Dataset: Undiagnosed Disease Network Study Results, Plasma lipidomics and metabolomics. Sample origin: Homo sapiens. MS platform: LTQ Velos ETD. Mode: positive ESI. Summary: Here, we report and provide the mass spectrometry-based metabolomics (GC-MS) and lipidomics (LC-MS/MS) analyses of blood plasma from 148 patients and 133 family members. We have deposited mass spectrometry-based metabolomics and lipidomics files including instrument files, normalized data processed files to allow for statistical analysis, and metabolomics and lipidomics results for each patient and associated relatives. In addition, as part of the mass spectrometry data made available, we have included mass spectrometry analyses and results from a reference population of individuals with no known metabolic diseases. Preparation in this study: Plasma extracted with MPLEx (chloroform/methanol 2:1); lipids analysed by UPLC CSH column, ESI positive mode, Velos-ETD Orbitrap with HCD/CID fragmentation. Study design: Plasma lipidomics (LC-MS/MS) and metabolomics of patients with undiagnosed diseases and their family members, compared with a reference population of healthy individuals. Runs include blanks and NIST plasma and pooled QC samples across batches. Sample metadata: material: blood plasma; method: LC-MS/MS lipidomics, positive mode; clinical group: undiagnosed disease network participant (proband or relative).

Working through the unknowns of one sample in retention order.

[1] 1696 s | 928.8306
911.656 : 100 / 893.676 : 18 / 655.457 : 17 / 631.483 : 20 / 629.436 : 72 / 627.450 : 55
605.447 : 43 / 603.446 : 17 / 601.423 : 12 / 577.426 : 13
Tentative composition C59H110NO6+. Some main peaks are unassigned, so the spectrum may be mixed.

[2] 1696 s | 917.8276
900.744 : 44 / 630.510 : 19 / 620.500 : 13 "C38H68O6+•" / 618.508 : 100 "C38H68NO5+" / 617.519 : 55 / 604.516 : 46 "C37H68N2O4+•"
603.520 : 22 "C38H69NO4+•" / 602.470 : 10 / 592.595 : 11 "C43H76+•" / 590.509 : 8
Tentative composition C57H109N2O6+. Another ion of the same compound would help confirm this.

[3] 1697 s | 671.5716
671.574 : 100 "precursor" / 369.352 : 13 "C27H45+" / 303.229 : 92 "C18H32NaO2+" / 175.148 : 2 / 161.132 : 5 "C12H17+" / 149.132 : 3
147.117 : 4 "C11H15+" / 135.117 : 3
Tentatively the lipid CE 18:2 (C45H76O2, [M+Na]+).

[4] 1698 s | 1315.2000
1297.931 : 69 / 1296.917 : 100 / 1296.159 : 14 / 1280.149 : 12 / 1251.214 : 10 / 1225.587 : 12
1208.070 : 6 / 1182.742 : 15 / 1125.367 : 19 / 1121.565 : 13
Ion formula C90H156NO4+; adduct and structure open. Another ion of the same compound would help confirm this. Some main peaks are unassigned, so the spectrum may be mixed.

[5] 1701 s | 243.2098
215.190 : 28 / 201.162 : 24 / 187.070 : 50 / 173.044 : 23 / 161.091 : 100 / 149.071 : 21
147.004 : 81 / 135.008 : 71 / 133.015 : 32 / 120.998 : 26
Ion formula C18H27+; adduct and structure open. A better scan would help confirm this. Some main peaks are unassigned, so the spectrum may be mixed.

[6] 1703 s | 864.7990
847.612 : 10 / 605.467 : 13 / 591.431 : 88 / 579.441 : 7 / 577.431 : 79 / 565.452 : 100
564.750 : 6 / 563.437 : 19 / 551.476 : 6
Tentative composition C54H106NO6+. Some main peaks are unassigned, so the spectrum may be mixed.

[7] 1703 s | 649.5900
649.592 : 100 "precursor" / 441.373 : 7 "C30H49O2+" / 387.326 : 8 "C26H43O2+" / 373.310 : 12 "C25H41O2+" / 361.310 : 12 "C24H41O2+" / 347.294 : 7 "C23H39O2+"
333.279 : 11 "C22H37O2+" / 321.279 : 9 "C21H37O2+" / 319.263 : 10 "C21H35O2+" / 95.085 : 9 "C7H11+"
Tentative composition C45H77O2+.

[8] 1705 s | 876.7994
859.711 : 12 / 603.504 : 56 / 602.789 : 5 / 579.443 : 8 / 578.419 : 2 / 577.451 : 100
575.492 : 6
Tentative composition C55H106NO6+. A better scan would help confirm this. Some main peaks are unassigned, so the spectrum may be mixed.
